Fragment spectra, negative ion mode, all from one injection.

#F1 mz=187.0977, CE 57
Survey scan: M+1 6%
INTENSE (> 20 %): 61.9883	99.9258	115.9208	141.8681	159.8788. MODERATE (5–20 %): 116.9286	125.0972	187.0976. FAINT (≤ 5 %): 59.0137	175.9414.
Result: Ion formula probably C9H15O4-. Much of the strong signal is not assigned to this ion. Retention 1.5 min.

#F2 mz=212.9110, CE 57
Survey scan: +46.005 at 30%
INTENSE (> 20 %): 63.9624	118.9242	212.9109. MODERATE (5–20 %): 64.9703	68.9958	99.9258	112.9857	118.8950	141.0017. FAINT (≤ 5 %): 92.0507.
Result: Reads as inorganic or metal-containing ion. Retention 1.3 min.

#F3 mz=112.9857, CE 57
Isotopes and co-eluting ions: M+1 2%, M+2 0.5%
INTENSE (> 20 %): 68.9958 [CF3- (loss of CO2)]. FAINT (≤ 5 %): 112.9855 [C2F3O2- precursor].
Result: [M-H]- of C2HF3O2; best candidate, uncertain: Trifluoroacetic acid, O=C(O)C(F)(F)F. Likely class: Carboxylic acids and derivatives. This scan alone may not settle the call. Retention 1.4 min.
Possible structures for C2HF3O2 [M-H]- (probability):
  Trifluoroacetic acid, O=C(O)C(F)(F)F, p=0.55
  2,2-difluoro-2-hydroxyacetyl fluoride, O=C(F)C(O)(F)F, p=0.06
  3,3,4-trifluorodioxetane, FC1OOC1(F)F, p=0.03
  none of these, p=0.36

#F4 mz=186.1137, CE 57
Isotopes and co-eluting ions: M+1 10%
INTENSE (> 20 %): 125.0972 [C8H13O- (loss of CH3NO2)]	186.1136 [C9H16NO3- precursor]. FAINT (≤ 5 %): 61.9884	97.0661 [C6H9O- (loss of C3H7NO2)]	99.9259	123.0818	142.1238 [C8H16NO- (loss of CO2)]	157.8839	168.1030	169.0871.
Result: [M-H]- of C9H17NO3; best candidate, uncertain: 9-amino-9-oxononanoic acid, NC(=O)CCCCCCCC(=O)O. Retention 1.6 min.
Possible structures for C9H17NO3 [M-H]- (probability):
  9-amino-9-oxononanoic acid, NC(=O)CCCCCCCC(=O)O, p=0.57
  3-(2-amino-2-oxoethyl)-5-methylhexanoic acid, CC(C)CC(CC(N)=O)CC(=O)O, p=0.04
  none of these, p=0.39

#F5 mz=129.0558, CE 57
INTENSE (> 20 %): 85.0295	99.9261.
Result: C6H9O3-; most likely C6H10O3 as [M-H]-. No structure assigned. The spectrum may be mixed. Retention 1.6 min.

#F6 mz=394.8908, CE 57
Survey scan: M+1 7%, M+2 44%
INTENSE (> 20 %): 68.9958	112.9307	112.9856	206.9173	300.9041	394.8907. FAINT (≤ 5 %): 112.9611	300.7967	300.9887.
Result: Reads as inorganic or metal-containing ion. Retention 1.3 min.

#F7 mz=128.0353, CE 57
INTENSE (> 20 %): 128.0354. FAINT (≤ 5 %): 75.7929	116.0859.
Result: The ion is C5H6NO3-. This scan alone may not settle the call. Retention 1.3 min.

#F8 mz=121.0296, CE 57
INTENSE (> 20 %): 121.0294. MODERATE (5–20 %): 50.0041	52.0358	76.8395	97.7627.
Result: The ion is C7H5O2-. This scan alone may not settle the call. Retention 1.3 min.

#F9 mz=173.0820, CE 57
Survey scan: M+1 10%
INTENSE (> 20 %): 99.9260	111.0816 [C7H11O- (loss of CH2O3)]	173.0820 [C8H13O4- precursor]. MODERATE (5–20 %): 83.0502 [C5H7O- (loss of C3H6O3)]	115.9207	116.9284	128.8781	129.0922 [C7H13O2- (loss of CO2)]	131.0827	155.0723 [C8H11O3- (loss of H2O)].
Result: C8H13O4-; most likely C8H14O4 as [M-H]-. No structure assigned. Likely class: Fatty Acyls. This scan alone may not settle the call. Retention 1.6 min.
Possible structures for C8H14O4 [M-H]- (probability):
  Suberic acid, O=C(O)CCCCCCC(=O)O, p=0.35
  2-Propylglutaric acid, CCCC(CCC(=O)O)C(=O)O, p=0.05
  2-Ethyladipic acid, CCC(CCCC(=O)O)C(=O)O, p=0.03
  none of these, p=0.57

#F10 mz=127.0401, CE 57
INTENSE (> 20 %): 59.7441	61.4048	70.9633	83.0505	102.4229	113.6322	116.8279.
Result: The ion is C6H7O3-. This scan alone may not settle the call. Much of the strong signal is not assigned to this ion. Retention 1.5 min.

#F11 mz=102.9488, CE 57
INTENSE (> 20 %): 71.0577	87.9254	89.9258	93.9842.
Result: Reads as inorganic or metal-containing ion. Retention 1.3 min.

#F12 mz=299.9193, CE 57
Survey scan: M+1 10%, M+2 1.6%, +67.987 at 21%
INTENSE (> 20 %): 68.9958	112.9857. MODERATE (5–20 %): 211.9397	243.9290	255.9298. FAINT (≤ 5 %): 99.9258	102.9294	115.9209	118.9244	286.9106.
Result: Reads as inorganic or metal-containing ion. Retention 1.3 min.

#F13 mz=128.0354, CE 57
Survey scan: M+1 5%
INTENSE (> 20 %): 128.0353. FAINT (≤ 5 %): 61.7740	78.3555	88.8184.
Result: Ion formula probably C5H6NO3-. This scan alone may not settle the call. Retention 1.6 min.

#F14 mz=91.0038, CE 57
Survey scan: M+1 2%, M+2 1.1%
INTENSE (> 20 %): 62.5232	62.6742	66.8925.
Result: Ion formula probably C2H3O4-. This scan alone may not settle the call. Retention 1.6 min.

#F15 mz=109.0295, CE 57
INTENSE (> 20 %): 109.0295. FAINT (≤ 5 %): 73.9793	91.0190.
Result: C6H5O2-; most likely C6H6O2 as [M-H]-. No structure assigned. This scan alone may not settle the call. Retention 1.3 min.
Possible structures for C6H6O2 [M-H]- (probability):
  Catechol, Oc1ccccc1O, p=0.33
  none of these, p=0.67

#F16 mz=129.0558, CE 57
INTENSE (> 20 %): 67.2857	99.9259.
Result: The ion is C6H9O3-. This scan alone may not settle the call. Much of the strong signal is not assigned to this ion. The spectrum may be mixed. Retention 1.5 min.

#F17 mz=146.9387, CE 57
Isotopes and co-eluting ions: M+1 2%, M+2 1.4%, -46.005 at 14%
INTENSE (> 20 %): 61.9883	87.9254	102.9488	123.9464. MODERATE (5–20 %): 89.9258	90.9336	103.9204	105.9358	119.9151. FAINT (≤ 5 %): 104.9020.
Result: Reads as inorganic or metal-containing ion. Retention 1.2 min.

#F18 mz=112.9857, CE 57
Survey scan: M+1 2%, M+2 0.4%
INTENSE (> 20 %): 68.9958 [CF3- (loss of CO2)]. FAINT (≤ 5 %): 112.9857 [C2F3O2- precursor].
Result: Likely Trifluoroacetic acid, O=C(O)C(F)(F)F (C2HF3O2, [M-H]-). Likely class: Carboxylic acids and derivatives. This scan alone may not settle the call. Retention 1.2 min.
Possible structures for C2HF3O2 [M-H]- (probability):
  Trifluoroacetic acid, O=C(O)C(F)(F)F, p=0.72
  none of these, p=0.28

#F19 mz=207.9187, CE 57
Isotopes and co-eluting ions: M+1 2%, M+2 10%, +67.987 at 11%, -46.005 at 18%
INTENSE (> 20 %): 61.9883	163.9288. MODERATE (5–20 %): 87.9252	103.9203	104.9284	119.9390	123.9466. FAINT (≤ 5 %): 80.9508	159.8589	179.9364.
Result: Reads as inorganic or metal-containing ion. Retention 1.3 min.

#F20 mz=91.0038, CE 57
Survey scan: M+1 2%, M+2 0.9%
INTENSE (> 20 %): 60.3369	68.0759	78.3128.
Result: Ion formula probably C2H3O4-. This scan alone may not settle the call. Retention 1.5 min.

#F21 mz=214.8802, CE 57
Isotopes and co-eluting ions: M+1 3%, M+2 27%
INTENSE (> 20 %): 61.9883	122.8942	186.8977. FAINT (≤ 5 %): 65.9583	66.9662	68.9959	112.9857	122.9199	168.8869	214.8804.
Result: Reads as inorganic or metal-containing ion. Retention 1.3 min.

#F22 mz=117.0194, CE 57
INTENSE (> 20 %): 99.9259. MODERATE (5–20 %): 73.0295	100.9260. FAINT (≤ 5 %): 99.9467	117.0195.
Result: The ion is C4H5O4-. The spectrum may be mixed. Retention 1.2 min.

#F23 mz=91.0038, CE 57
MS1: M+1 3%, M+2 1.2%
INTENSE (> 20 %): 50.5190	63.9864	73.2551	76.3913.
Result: Ion formula probably C2H3O4-. This scan alone may not settle the call. Retention 1.5 min.

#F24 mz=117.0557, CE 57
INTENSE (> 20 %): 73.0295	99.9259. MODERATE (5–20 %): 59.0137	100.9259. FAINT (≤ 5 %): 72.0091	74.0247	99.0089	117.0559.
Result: Ion formula probably C5H9O3-. This scan alone may not settle the call. The spectrum may be mixed. Retention 1.5 min.

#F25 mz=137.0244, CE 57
INTENSE (> 20 %): 93.0346 [C6H5O- (loss of CO2)]	137.0249 [C7H5O3- precursor]. MODERATE (5–20 %): 92.9202	93.0451	108.8998	123.0328. FAINT (≤ 5 %): 65.0399	65.9522	96.9253.
Result: The ion is C7H5O3-. This scan alone may not settle the call. The spectrum may be mixed. Retention 1.5 min.

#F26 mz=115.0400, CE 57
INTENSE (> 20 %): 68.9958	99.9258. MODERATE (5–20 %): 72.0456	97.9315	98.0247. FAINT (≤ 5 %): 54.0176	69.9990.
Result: Ion formula probably C5H7O3-. Much of the strong signal is not assigned to this ion. The spectrum may be mixed. Retention 1.4 min.

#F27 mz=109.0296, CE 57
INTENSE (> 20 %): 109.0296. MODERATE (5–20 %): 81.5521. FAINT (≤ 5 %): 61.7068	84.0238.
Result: The ion is C6H5O2-. This scan alone may not settle the call. Retention 1.4 min.

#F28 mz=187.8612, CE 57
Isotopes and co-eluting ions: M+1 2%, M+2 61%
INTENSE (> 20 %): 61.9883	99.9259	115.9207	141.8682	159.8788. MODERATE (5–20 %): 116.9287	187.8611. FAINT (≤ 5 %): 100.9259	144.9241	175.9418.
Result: Reads as inorganic or metal-containing ion. Retention 1.6 min.

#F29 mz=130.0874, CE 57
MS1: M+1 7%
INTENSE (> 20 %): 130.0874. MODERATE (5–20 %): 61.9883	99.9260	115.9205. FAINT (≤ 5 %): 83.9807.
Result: Ion formula probably C6H12NO2-. Retention 1.3 min.

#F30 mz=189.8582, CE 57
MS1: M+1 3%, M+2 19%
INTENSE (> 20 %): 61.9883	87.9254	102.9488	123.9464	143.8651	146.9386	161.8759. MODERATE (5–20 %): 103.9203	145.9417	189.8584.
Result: Reads as inorganic or metal-containing ion. Retention 1.2 min.

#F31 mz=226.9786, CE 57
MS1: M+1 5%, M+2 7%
INTENSE (> 20 %): 68.9958 [CF3- (loss of C3HF3O4)]	112.9858 [C2F3O2- (loss of C2HF3O2)]. FAINT (≤ 5 %): 101.0500	163.2106.
Result: Ion formula probably C4HF6O4-. This scan alone may not settle the call. Retention 1.4 min.

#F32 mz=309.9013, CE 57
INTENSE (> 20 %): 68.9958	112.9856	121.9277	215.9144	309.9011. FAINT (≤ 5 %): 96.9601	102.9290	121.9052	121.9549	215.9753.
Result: Reads as inorganic or metal-containing ion. Retention 1.3 min.

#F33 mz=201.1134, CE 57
INTENSE (> 20 %): 99.9259	139.1130 [C9H15O- (loss of CH2O3)]	183.1031 [C10H15O3- (loss of H2O)]	201.1133 [C10H17O4- precursor]. MODERATE (5–20 %): 61.9882. FAINT (≤ 5 %): 63.0155	68.9958	96.0252	142.9213.
Result: C10H17O4-; most likely C10H18O4 as [M-H]-. No structure assigned. Likely class: Fatty Acyls. Retention 1.4 min.
Possible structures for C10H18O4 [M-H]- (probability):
  Sebacic acid, O=C(O)CCCCCCCCC(=O)O, p=0.30
  none of these, p=0.70

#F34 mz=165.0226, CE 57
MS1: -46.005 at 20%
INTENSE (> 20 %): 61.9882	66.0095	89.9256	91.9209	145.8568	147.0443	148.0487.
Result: Reads as inorganic or metal-containing ion. This scan alone may not settle the call. Retention 1.2 min.

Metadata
Species named by the depositors: Eggerthella lenta
Mass spectrometer: Thermo Q Exactive HF hybrid Orbitrap
Sample metadata: chromatography: HILIC; ACQUITY UPLC BEH Amide (150 x 2.1mm,1.7um); arg group: HR; time point: TP3
Dataset: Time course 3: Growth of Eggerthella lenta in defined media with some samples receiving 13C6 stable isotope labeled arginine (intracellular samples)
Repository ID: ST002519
